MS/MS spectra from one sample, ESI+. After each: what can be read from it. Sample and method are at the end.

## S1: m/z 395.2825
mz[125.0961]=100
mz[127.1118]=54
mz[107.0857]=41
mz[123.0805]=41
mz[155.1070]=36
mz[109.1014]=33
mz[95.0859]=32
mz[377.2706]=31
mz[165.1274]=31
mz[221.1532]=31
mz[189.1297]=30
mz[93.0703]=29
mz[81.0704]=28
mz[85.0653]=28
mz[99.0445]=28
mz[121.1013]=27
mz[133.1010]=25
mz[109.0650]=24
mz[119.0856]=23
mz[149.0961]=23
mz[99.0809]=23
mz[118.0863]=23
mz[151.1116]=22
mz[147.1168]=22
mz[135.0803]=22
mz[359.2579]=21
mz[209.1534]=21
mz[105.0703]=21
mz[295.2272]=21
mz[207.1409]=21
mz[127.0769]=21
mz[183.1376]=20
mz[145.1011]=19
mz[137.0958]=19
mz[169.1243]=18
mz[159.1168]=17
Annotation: By mass alone: 159.1168 C12H15+, 155.1070 C9H15O2+, 147.1168 C11H15+, 145.1011 C11H13+, 127.1118 C8H15O+, 125.0961 C8H13O+, 123.0805 C8H11O+, 121.1013 C9H13+, 119.0856 C9H11+, 118.0863 C5H12NO2+, 109.1014 C8H13+, 109.0650 C7H9O+, 107.0857 C8H11+, 105.0703 C8H9+, 99.0809 C6H11O+, 99.0445 C5H7O2+, 95.0859 C7H11+, 93.0703 C7H9+, 85.0653 C5H9O+, 81.0704 C6H9+. No formula scored well. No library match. Elutes at 247 s.

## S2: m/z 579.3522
mz[579.3524]=100 [C32H51O9+ (precursor)]
mz[89.0602]=24
mz[133.0860]=13
mz[87.0445]=9 [C4H7O2+]
mz[463.2664]=9
mz[125.0962]=9 [C8H13O+]
mz[363.2148]=8
mz[437.2519]=8 [C24H37O7+ (loss of C8H14O2)]
mz[103.0394]=8 [C4H7O3+]
mz[521.3069]=7
mz[379.2092]=6
mz[99.0446]=6 [C5H7O2+]
mz[140.0683]=6
mz[561.3460]=5
mz[107.0862]=5 [C8H11+]
mz[95.0863]=5 [C7H11+]
mz[421.2594]=5 [C24H37O6+ (loss of C8H14O3)]
mz[109.0654]=5 [C7H9O+]
mz[123.0425]=5
mz[173.0817]=5 [C8H13O4+]
mz[123.0813]=4 [C8H11O+]
mz[101.0604]=4 [C5H9O2+]
mz[189.1125]=4 [C9H17O4+]
mz[447.3484]=4 [C28H47O4+ (loss of C4H4O5)]
mz[93.0707]=4 [C7H9+]
mz[97.0656]=4 [C6H9O+]
mz[103.0759]=4 [C5H11O2+]
mz[95.0498]=4 [C6H7O+]
mz[135.0811]=4 [C9H11O+]
mz[377.2309]=4 [C22H33O5+]
mz[177.1128]=4
mz[109.1018]=4 [C8H13+]
mz[81.0705]=4 [C6H9+]
mz[193.1215]=4 [C12H17O2+]
mz[167.0702]=4 [C9H11O3+]
mz[111.0806]=3 [C7H11O+]
Annotation: Tentative composition C32H51O9+. A better scan would help confirm this. Elutes at 247 s.

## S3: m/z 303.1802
mz[153.1272]=100 [C10H17O+ (loss of C5H10O5)]
mz[115.0391]=95 [C5H7O3+ (loss of C10H20O3)]
mz[87.0445]=70 [C4H7O2+]
mz[135.1167]=66 [C10H15+ (loss of C5H12O6)]
mz[137.0596]=44 [C8H9O2+ (loss of C7H18O4)]
mz[171.1376]=33 [C10H19O2+ (loss of C5H8O4)]
mz[95.0859]=28 [C7H11+]
mz[221.1070]=27
mz[81.0704]=26 [C6H9+]
mz[107.0859]=24 [C8H11+ (loss of C7H16O6)]
mz[93.0702]=20 [C7H9+]
mz[109.1014]=18 [C8H13+ (loss of C7H14O6)]
mz[99.0806]=17 [C6H11O+]
mz[97.0652]=15 [C6H9O+]
mz[76.0398]=13
mz[199.1122]=12 [C14H15O+ (loss of CH12O5)]
mz[133.0495]=12 [C5H9O4+ (loss of C10H18O2)]
mz[111.0807]=11 [C7H11O+ (loss of C8H16O5)]
mz[83.0860]=11 [C6H11+]
mz[121.1013]=11 [C9H13+ (loss of C6H14O6)]
mz[154.1325]=10
mz[125.0973]=10
mz[145.1026]=9
mz[99.0453]=9
mz[119.0870]=9
mz[161.0977]=8
mz[85.0660]=8
mz[113.0613]=8
mz[83.0504]=8
mz[79.0554]=8
mz[149.0980]=7
mz[136.1219]=7
mz[91.0557]=7
mz[105.0711]=7
mz[159.1187]=7
mz[285.1881]=6
Annotation: Ion C15H27O6+, likely [M+H]+ of C15H26O6; structure open. Elutes at 247 s.

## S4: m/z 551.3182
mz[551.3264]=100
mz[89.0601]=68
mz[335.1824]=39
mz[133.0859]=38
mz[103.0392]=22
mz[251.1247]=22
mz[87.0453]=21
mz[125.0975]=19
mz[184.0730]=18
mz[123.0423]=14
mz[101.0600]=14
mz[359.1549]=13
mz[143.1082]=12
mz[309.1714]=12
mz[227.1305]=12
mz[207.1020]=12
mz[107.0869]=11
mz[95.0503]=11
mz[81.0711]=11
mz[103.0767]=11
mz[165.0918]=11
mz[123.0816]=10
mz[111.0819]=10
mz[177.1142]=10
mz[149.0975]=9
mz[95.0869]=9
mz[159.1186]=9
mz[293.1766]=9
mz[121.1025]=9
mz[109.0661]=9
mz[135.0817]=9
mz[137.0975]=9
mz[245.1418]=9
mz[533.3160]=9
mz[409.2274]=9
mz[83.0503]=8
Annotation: By mass alone: 165.0918 C10H13O2+, 103.0392 C4H7O3+, 101.0600 C5H9O2+, 89.0601 C4H9O2+. No formula scored well. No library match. Elutes at 248 s.

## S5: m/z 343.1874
mz[243.0988]=100 [C8H20O6P+ (loss of C6H12O)]
mz[143.0102]=90 [C2H8O5P+]
mz[98.9845]=87 [H4O4P+]
mz[101.0964]=57 [C6H13O+]
mz[83.0860]=52 [C6H11+]
mz[124.9999]=29 [C2H6O4P+]
mz[199.0728]=28 [C6H16O5P+ (loss of C8H16O2)]
mz[95.0859]=23 [C7H11+]
mz[189.1116]=18 [C9H17O4+ (loss of C5H15O3P)]
mz[125.0960]=15 [C8H13O+]
mz[81.0704]=15 [C6H9+]
mz[89.0602]=15 [C4H9O2+]
mz[244.1024]=14
mz[107.0857]=14 [C8H11+]
mz[291.1943]=12
mz[93.0703]=12 [C7H9+]
mz[109.1013]=11 [C8H13+]
mz[187.0369]=11 [C4H12O6P+ (loss of C10H20O)]
mz[121.1011]=10 [C9H13+]
mz[97.1015]=10 [C7H13+]
mz[249.1851]=9
mz[163.0751]=8 [C10H11O2+ (loss of C4H21O5P)]
mz[123.0804]=8 [C8H11O+]
mz[76.0398]=8
mz[135.1168]=7 [C10H15+]
mz[133.1011]=7
mz[169.0259]=7 [C4H10O5P+ (loss of C10H22O2)]
mz[167.1063]=7 [C10H15O2+ (loss of C4H17O5P)]
mz[145.1013]=6 [C11H13+ (loss of C3H19O7P)]
mz[119.0858]=6 [C9H11+]
mz[111.0806]=6 [C7H11O+]
mz[131.0853]=6 [C10H11+]
mz[149.0961]=6 [C10H13O+ (loss of C4H19O6P)]
mz[97.0661]=6
mz[137.0599]=6 [C8H9O2+]
mz[182.1198]=6
Annotation: Tentatively bis(2-butoxyethyl) 2-hydroxyethyl phosphate, CCCCOCCOP(=O)(OCCO)OCCOCCCC (C14H31O7P, [M+H]+). Elutes at 248 s.
Candidates for C14H31O7P [M+H]+, with the chance of each: 0.59 bis(2-butoxyethyl) 2-hydroxyethyl phosphate, CCCCOCCOP(=O)(OCCO)OCCOCCCC; 0.05 CCCCOCCOCCOP(=O)(O)OCCOCCCC (in silico); 0.36 not listed

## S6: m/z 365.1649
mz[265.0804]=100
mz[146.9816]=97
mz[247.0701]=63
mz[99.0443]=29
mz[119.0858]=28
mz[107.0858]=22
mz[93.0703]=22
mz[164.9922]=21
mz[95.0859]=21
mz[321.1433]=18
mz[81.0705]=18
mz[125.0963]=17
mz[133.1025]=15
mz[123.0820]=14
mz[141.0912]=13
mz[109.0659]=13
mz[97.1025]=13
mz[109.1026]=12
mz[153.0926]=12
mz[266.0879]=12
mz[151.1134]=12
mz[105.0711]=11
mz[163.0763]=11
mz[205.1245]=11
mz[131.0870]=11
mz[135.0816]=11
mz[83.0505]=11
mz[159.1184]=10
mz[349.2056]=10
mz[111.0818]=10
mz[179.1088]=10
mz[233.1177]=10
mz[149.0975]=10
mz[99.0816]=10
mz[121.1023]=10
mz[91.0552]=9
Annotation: By mass alone: 141.0912 C8H13O2+, 125.0963 C8H13O+, 119.0858 C9H11+, 107.0858 C8H11+, 99.0443 C5H7O2+, 95.0859 C7H11+, 93.0703 C7H9+, 81.0705 C6H9+. No formula scored well. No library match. Elutes at 248 s.

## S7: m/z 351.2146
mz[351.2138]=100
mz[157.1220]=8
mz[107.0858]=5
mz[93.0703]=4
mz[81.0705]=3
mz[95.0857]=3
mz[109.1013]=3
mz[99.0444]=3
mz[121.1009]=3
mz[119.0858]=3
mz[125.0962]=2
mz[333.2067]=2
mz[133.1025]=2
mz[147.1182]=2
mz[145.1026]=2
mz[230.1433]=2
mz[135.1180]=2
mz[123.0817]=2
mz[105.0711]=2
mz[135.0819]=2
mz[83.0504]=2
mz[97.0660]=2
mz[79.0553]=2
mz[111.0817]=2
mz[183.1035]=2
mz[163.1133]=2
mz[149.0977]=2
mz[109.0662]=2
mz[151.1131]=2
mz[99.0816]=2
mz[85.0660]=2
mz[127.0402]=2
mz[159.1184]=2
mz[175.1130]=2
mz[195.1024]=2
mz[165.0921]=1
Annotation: By mass alone: 125.0962 C8H13O+, 121.1009 C9H13+, 119.0858 C9H11+, 109.1013 C8H13+, 107.0858 C8H11+, 99.0444 C5H7O2+, 95.0857 C7H11+, 93.0703 C7H9+, 81.0705 C6H9+. No formula scored well. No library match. Elutes at 248 s.

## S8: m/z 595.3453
mz[89.0602]=100 [C4H9O2+]
mz[595.3476]=98 [C30H52NaO10+ (precursor)]
mz[133.0858]=53
mz[379.2088]=41 [C19H32NaO6+]
mz[87.0446]=25 [C4H7O2+]
mz[103.0393]=25 [C4H7O3+]
mz[125.0964]=22 [C8H13O+]
mz[167.0700]=21 [C9H11O3+]
mz[107.0859]=20 [C8H11+]
mz[123.0818]=19
mz[99.0453]=19
mz[109.0660]=19
mz[95.0867]=18
mz[97.0659]=17
mz[103.0767]=17
mz[140.0698]=16
mz[189.1141]=15
mz[81.0710]=15 [C6H9+]
mz[193.1230]=14 [C12H17O2+]
mz[177.1143]=14
mz[93.0713]=14
mz[184.0754]=14
mz[437.2597]=13
mz[123.0437]=13 [C7H7O2+]
mz[147.1031]=12
mz[137.0611]=12
mz[111.0817]=12
mz[101.0610]=12
mz[95.0505]=11
mz[165.0917]=11 [C10H13O2+]
mz[85.0661]=11
mz[97.1018]=11 [C7H13+]
mz[380.2151]=9
mz[133.1026]=9
mz[109.1022]=7 [C8H13+]
mz[245.1396]=7 [C12H21O5+]
Annotation: Ion C30H52NaO10+, likely [M+Na]+ of C30H52O10; structure open. A better scan would help confirm this. Elutes at 249 s.

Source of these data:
Listed for the study as a whole: Homo sapiens, environmental samples
Instrument: Orbitrap (Q-Exactive)
Preparation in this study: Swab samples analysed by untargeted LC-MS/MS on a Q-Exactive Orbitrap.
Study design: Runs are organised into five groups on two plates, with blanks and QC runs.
Sample metadata: material: swab
Accession: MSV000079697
